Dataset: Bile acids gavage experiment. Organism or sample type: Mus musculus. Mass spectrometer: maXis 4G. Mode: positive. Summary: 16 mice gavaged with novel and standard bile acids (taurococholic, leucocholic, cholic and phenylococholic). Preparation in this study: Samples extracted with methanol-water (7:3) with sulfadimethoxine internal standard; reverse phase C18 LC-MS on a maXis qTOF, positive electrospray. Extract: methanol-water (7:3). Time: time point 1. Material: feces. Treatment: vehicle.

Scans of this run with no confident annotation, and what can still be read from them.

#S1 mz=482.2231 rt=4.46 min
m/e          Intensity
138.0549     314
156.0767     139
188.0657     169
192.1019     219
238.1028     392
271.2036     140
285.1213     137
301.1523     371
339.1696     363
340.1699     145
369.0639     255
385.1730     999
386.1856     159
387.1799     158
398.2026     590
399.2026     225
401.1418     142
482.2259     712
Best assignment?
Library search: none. No formula scored well.

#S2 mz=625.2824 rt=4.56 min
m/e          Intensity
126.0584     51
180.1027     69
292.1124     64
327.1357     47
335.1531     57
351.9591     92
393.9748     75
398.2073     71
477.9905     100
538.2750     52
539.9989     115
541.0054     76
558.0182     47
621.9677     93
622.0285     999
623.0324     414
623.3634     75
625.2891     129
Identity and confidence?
The ion is C30H42N4NaO9+. This ion alone may not settle the call. Some main peaks are unassigned, so the spectrum may be mixed.

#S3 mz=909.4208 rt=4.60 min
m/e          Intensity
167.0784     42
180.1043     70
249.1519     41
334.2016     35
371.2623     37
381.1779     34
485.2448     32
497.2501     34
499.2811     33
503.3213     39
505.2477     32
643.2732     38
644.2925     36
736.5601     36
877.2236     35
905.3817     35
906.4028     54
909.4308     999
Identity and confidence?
Ion formula probably C50H61N4O12+. This ion alone may not settle the call.
Annotated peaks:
- m/z 909.4308 precursor
- m/z 499.2811 C28H39N2O6+
- m/z 371.2623 C27H33N+•
- m/z 334.2016 C19H28NO4+
- m/z 249.1519 C18H19N+•

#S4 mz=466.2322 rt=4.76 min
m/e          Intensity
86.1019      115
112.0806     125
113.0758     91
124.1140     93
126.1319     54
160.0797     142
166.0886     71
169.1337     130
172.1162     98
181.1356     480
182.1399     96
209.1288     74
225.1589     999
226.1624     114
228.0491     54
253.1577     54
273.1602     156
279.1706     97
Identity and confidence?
Likely formula C23H35N3O5S ([M+H]+, ion C23H36N3O5S+).
Annotated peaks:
- m/z 279.1706 C15H23N2O3+
- m/z 273.1602 C16H21N2O2+
- m/z 228.0491 C13H10NOS+
- m/z 225.1589 C12H21N2O2+
- m/z 209.1288 C11H17N2O2+
- m/z 172.1162 C9H18NS+
- m/z 169.1337 C9H17N2O+
- m/z 166.0886 C6H16NO2S+
- m/z 160.0797 C7H14NOS+

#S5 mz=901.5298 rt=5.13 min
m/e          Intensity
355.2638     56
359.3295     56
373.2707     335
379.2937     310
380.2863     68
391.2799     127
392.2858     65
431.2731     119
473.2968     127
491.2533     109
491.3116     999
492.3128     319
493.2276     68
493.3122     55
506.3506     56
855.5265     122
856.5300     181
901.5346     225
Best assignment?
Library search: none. No formula scored well. Losses from the precursor: CH2O2 to 855.5265.

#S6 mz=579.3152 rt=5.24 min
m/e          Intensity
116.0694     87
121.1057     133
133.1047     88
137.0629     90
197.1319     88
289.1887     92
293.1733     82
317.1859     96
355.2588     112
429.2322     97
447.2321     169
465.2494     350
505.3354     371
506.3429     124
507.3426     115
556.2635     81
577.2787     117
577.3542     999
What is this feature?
Ion formula probably C32H43N4O6+. A better scan would help confirm this. Some main peaks are unassigned, so the spectrum may be mixed.

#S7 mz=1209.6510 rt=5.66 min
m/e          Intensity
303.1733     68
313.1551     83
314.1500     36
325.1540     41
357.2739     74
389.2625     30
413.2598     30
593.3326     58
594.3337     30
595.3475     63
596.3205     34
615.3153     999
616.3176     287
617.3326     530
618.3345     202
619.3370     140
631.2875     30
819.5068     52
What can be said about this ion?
Ion formula probably C66H88N8NaO12+. What was isolated is the M+2 isotope of that ion.

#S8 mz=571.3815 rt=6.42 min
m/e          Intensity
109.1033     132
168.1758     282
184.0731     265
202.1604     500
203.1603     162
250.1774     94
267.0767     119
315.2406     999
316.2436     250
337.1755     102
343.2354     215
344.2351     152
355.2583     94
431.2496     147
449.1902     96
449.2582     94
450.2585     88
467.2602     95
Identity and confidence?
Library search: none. No formula scored well. By mass alone: 168.1758 C11H22N+.

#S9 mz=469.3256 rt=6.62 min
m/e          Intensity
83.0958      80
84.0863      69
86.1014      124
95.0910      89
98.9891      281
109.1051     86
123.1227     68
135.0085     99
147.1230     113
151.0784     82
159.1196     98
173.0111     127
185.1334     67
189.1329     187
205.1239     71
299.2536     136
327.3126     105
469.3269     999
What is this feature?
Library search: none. No formula scored well.

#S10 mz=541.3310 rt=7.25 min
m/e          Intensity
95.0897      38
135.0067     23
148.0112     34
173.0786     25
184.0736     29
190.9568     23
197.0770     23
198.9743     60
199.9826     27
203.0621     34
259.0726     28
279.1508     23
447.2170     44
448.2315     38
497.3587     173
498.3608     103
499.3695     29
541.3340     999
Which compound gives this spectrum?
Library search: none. No formula scored well.

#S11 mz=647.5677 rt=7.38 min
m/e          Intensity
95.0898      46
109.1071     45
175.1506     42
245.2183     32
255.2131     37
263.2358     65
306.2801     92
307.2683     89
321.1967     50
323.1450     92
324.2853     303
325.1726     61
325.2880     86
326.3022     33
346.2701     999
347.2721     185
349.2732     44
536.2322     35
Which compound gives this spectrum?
Ion formula probably C40H75N2O4+. A better scan would help confirm this. Some main peaks are unassigned, so the spectrum may be mixed.

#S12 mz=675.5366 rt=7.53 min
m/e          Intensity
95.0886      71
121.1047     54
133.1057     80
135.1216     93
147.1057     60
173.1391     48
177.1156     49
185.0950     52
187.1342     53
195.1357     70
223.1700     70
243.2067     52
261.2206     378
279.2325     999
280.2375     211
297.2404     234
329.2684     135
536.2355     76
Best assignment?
Tentatively the lipid SM 32:1;O2 (C37H75N2O6P, [M+H]+). A better scan would help confirm this.
Annotated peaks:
- m/z 279.2325 C18H31O2+
- m/z 261.2206 C18H29O+
- m/z 243.2067 C13H27N2O2+
- m/z 223.1700 C14H23O2+
- m/z 187.1342 C10H19O3+

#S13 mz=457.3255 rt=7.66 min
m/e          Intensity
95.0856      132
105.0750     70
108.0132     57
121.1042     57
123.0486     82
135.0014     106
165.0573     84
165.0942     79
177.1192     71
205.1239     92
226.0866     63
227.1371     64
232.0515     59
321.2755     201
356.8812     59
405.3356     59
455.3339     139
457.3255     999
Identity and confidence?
Ion formula probably C27H46NaO4+. This ion alone may not settle the call.

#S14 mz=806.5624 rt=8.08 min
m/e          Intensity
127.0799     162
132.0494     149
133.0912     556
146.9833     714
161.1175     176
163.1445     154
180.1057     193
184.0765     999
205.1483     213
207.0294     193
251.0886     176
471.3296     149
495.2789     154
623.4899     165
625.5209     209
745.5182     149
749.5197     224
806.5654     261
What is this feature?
Likely the lipid PC 38:6 (C46H80NO8P, [M+H]+).
Annotated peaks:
- m/z 806.5654 precursor
- m/z 745.5182 C44H74O7P+
- m/z 495.2789 C26H42NO6P+•
- m/z 207.0294 C10H7O5+
- m/z 184.0765 C12H10NO+
- m/z 161.1175 C8H17O3+
- m/z 146.9833 C4H4O4P+

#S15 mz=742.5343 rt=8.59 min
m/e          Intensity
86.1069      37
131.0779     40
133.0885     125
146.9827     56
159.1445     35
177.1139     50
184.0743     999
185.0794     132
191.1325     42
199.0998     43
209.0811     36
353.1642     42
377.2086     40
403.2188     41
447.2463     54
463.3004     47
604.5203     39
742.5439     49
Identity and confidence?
Likely formula C41H76NO8P ([M+H]+, ion C41H77NO8P+). Class: Glycerophospholipids.
Annotated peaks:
- m/z 742.5439 precursor
- m/z 184.0743 C5H15NO4P+
